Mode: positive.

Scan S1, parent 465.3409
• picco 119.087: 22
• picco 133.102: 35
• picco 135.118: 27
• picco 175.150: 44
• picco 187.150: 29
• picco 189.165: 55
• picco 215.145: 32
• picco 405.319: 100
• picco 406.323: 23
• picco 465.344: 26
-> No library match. No confident formula. Fragments with one fitting formula: 119.087 C9H11+. tR 7.1 min.

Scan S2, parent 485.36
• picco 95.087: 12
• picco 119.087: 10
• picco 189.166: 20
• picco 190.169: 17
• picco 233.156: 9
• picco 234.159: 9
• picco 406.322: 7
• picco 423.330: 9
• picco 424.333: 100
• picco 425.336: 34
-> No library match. No confident formula. Fragments with one fitting formula: 119.087 C9H11+, 95.087 C7H11+. tR 7.2 min.

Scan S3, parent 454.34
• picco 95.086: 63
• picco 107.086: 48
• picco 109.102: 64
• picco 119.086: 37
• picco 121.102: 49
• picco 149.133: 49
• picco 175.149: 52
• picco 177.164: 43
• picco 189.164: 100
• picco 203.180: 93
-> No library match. No confident formula. Fragments with one fitting formula: 149.133 C11H17+, 119.086 C9H11+, 109.102 C8H13+, 107.086 C8H11+, 95.086 C7H11+. tR 7.2 min.

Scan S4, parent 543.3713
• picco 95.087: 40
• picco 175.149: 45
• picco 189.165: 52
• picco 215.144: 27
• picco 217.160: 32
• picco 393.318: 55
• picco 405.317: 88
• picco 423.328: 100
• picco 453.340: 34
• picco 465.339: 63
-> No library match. No confident formula. Fragments with one fitting formula: 95.087 C7H11+. tR 7.0 min.

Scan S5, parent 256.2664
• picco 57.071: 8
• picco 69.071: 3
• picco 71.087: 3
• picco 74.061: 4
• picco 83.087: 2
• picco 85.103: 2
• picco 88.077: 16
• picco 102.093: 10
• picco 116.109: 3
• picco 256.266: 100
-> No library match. No confident formula. Fragments with one fitting formula: 116.109 C6H14NO+, 102.093 C5H12NO+, 88.077 C4H10NO+, 85.103 C6H13+, 83.087 C6H11+, 74.061 C3H8NO+, 71.087 C5H11+, 69.071 C5H9+, 57.071 C4H9+. tR 7.0 min.

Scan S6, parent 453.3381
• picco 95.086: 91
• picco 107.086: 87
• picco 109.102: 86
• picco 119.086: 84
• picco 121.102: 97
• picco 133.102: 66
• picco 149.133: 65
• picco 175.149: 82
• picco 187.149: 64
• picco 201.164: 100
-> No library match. No confident formula. Fragments with one fitting formula: 149.133 C11H17+, 119.086 C9H11+, 109.102 C8H13+, 107.086 C8H11+, 95.086 C7H11+. tR 7.0 min.

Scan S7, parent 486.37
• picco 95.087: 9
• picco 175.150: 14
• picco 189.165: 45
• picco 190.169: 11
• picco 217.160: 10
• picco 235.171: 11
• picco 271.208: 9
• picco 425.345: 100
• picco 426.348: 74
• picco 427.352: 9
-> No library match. No confident formula. Fragments with one fitting formula: 95.087 C7H11+. tR 7.0 min.

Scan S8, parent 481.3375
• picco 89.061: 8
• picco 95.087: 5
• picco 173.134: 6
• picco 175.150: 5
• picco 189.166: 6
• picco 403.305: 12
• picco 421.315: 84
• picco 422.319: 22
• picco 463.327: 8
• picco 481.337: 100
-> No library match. No confident formula. Fragments with one fitting formula: 89.061 C4H9O2+. tR 7.0 min.

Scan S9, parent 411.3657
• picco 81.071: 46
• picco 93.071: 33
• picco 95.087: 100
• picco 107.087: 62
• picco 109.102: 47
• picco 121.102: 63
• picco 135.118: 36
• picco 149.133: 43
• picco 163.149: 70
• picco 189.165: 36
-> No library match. No confident formula. Fragments with one fitting formula: 163.149 C12H19+, 149.133 C11H17+, 109.102 C8H13+, 107.087 C8H11+, 95.087 C7H11+, 93.071 C7H9+, 81.071 C6H9+. tR 7.1 min.

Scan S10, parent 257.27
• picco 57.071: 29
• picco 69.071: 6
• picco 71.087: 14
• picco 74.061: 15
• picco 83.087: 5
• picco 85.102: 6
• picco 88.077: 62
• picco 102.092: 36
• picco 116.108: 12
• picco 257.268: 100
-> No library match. No confident formula. Fragments with one fitting formula: 57.071 C4H9+. tR 7.1 min.

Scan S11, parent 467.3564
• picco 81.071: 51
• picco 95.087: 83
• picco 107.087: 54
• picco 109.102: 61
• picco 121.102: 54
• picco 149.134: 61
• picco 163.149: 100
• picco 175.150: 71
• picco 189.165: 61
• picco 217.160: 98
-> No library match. No confident formula. Fragments with one fitting formula: 163.149 C12H19+, 149.134 C11H17+, 109.102 C8H13+, 107.087 C8H11+, 95.087 C7H11+, 81.071 C6H9+. tR 7.2 min.

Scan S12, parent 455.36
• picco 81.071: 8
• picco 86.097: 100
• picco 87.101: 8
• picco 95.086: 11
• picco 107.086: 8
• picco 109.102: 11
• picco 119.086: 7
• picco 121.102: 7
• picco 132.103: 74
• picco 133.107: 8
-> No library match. No confident formula. Fragments with one fitting formula: 119.086 C9H11+, 109.102 C8H13+, 107.086 C8H11+, 95.086 C7H11+, 86.097 C5H12N+, 81.071 C6H9+. Often a marker: 86.097 (leucine or isoleucine immonium); isomers are possible. tR 7.1 min.

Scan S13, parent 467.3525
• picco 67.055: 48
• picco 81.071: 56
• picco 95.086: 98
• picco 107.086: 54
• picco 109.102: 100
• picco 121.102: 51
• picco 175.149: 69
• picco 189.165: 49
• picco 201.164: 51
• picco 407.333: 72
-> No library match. No confident formula. Fragments with one fitting formula: 109.102 C8H13+, 107.086 C8H11+, 95.086 C7H11+, 81.071 C6H9+, 67.055 C5H7+. tR 7.2 min.

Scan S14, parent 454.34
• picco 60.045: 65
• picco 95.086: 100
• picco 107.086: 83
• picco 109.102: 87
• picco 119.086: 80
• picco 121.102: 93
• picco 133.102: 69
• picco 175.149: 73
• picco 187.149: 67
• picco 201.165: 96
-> [M+H]+ of C30H44O3; a weak lead is CC(C)=C1CCC2(C)C1CCC1(C)C2C(=O)C=C2C3CC(C)(C(=O)O)CCC3(C)CCC21C or something close to it. Likely class: Prenol lipids. The selected precursor is its M+1 isotope peak. Estimated probability 0.50. tR 7.0 min.

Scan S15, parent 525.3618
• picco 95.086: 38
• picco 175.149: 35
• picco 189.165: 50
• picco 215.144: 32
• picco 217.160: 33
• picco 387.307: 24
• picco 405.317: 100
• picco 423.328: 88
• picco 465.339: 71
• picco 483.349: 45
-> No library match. No confident formula. Fragments with one fitting formula: 95.086 C7H11+. tR 7.0 min.

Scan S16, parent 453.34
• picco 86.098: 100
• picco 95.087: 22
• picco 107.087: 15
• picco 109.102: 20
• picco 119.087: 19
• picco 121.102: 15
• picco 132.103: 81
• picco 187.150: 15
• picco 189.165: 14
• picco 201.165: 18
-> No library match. No confident formula. Fragments with one fitting formula: 132.103 C6H14NO2+, 119.087 C9H11+, 109.102 C8H13+, 107.087 C8H11+, 95.087 C7H11+, 86.098 C5H12N+. Often a marker: 86.098 (leucine or isoleucine immonium); isomers are possible. tR 7.1 min.

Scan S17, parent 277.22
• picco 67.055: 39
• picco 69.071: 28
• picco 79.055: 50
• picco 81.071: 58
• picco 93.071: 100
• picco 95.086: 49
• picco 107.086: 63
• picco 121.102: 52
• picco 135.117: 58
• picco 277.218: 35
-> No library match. No confident formula. Fragments with one fitting formula: 69.071 C5H9+, 67.055 C5H7+. tR 7.1 min.

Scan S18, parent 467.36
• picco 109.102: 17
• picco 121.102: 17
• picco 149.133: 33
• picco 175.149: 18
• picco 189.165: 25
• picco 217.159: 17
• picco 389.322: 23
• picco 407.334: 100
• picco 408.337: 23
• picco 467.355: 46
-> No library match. No confident formula. Fragments with one fitting formula: 149.133 C11H17+, 109.102 C8H13+. tR 7.0 min.

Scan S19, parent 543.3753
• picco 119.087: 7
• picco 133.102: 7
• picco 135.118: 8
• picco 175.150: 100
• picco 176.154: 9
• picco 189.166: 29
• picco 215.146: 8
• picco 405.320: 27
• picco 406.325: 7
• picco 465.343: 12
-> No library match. No confident formula. Fragments with one fitting formula: 119.087 C9H11+. tR 7.0 min.

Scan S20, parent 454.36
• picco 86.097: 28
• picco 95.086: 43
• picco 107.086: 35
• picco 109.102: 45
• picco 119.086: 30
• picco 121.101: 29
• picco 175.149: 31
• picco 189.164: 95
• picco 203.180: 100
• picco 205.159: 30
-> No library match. No confident formula. Fragments with one fitting formula: 119.086 C9H11+, 109.102 C8H13+, 107.086 C8H11+, 95.086 C7H11+, 86.097 C5H12N+. Often a marker: 86.097 (leucine or isoleucine immonium); isomers are possible. tR 7.1 min.

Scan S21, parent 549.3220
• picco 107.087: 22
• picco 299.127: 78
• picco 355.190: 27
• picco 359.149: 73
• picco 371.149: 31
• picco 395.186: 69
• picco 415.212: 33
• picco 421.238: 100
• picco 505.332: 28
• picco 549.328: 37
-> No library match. No confident formula. Fragments with one fitting formula: 107.087 C8H11+. tR 7.2 min.

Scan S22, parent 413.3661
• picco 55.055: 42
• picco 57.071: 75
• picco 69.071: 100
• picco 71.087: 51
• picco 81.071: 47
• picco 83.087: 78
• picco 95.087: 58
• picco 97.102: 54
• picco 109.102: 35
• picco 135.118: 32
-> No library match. No confident formula. Fragments with one fitting formula: 109.102 C8H13+, 97.102 C7H13+, 95.087 C7H11+, 83.087 C6H11+, 81.071 C6H9+, 71.087 C5H11+, 69.071 C5H9+, 57.071 C4H9+, 55.055 C4H7+. tR 7.2 min.

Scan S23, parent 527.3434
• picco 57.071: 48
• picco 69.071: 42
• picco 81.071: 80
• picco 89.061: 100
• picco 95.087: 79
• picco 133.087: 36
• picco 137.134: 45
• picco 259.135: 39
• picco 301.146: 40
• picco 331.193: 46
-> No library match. No confident formula. Fragments with one fitting formula: 137.134 C10H17+, 95.087 C7H11+, 89.061 C4H9O2+, 81.071 C6H9+, 69.071 C5H9+, 57.071 C4H9+. Often a marker: 89.061 (polyethylene glycol unit); isomers are possible. tR 7.0 min.

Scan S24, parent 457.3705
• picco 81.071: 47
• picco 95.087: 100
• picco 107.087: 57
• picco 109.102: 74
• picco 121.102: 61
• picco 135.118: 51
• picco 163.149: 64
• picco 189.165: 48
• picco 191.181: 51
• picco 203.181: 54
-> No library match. No confident formula. Fragments with one fitting formula: 163.149 C12H19+, 109.102 C8H13+, 107.087 C8H11+, 95.087 C7H11+, 81.071 C6H9+. tR 7.1 min.

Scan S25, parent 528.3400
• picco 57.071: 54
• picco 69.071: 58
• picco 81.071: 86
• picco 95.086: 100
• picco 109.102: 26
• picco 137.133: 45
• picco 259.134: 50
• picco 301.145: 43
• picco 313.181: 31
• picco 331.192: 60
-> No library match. No confident formula. Fragments with one fitting formula: 137.133 C10H17+, 109.102 C8H13+, 95.086 C7H11+, 81.071 C6H9+, 69.071 C5H9+, 57.071 C4H9+. tR 7.0 min.

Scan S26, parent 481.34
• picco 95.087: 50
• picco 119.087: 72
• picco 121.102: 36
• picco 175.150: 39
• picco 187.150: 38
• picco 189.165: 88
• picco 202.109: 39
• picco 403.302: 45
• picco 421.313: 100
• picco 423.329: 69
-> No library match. No confident formula. Fragments with one fitting formula: 119.087 C9H11+, 95.087 C7H11+. tR 7.2 min.

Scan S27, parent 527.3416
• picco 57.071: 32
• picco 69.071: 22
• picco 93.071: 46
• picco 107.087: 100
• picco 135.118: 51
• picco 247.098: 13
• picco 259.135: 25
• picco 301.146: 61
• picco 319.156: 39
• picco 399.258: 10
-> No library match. No confident formula. Fragments with one fitting formula: 107.087 C8H11+, 93.071 C7H9+, 69.071 C5H9+, 57.071 C4H9+. tR 7.1 min.

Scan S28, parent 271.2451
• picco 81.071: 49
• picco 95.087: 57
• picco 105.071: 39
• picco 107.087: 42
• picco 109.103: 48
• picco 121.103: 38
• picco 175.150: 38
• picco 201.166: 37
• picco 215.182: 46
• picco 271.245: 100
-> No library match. No confident formula. Fragments with one fitting formula: 109.103 C8H13+, 107.087 C8H11+, 105.071 C8H9+, 95.087 C7H11+, 81.071 C6H9+. tR 7.0 min.

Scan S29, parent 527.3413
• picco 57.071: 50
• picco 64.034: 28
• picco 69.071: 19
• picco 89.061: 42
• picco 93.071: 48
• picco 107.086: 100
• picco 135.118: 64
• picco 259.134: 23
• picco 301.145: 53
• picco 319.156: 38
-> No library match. No confident formula. Fragments with one fitting formula: 107.086 C8H11+, 93.071 C7H9+, 89.061 C4H9O2+, 69.071 C5H9+, 57.071 C4H9+. Often a marker: 89.061 (polyethylene glycol unit); isomers are possible. tR 7.2 min.

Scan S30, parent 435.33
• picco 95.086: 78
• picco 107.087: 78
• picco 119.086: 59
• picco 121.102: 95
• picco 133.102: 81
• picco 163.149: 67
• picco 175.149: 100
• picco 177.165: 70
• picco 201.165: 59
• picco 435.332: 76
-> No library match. No confident formula. Fragments with one fitting formula: 163.149 C12H19+, 119.086 C9H11+, 107.087 C8H11+, 95.086 C7H11+. tR 7.2 min.

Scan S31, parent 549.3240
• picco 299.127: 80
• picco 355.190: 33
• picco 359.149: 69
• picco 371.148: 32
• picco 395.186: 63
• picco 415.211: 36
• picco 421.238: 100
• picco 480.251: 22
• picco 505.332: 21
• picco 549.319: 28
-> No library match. No confident formula. tR 7.1 min.

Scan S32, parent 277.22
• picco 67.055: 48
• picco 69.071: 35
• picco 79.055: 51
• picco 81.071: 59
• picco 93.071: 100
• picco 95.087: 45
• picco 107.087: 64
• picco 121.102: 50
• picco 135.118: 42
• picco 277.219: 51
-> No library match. No confident formula. Fragments with one fitting formula: 69.071 C5H9+, 67.055 C5H7+. tR 7.2 min.

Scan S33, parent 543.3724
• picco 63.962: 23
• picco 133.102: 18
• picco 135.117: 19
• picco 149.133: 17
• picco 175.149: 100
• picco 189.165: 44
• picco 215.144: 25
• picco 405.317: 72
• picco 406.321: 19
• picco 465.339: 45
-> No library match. No confident formula. Fragments with one fitting formula: 149.133 C11H17+. tR 7.1 min.

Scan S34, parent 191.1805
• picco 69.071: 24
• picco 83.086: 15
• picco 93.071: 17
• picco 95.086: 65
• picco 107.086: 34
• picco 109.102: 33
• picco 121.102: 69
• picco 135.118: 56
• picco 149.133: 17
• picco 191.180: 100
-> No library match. No confident formula. Fragments with one fitting formula: 149.133 C11H17+, 109.102 C8H13+, 107.086 C8H11+, 95.086 C7H11+, 93.071 C7H9+, 83.086 C6H11+, 69.071 C5H9+. tR 7.0 min.

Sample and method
Sample origin: Euphorbiaceae
Mass spectrometer: Q-Exactive Plus
Preparation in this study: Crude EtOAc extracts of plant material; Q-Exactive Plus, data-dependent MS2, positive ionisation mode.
Material: plant crude extract
Extract: ethyl acetate
Method: Q-Exactive Plus, ddMS2, positive mode
Setting: New Caledonia
Dataset: New Caledonian Euphorbiaceae part1
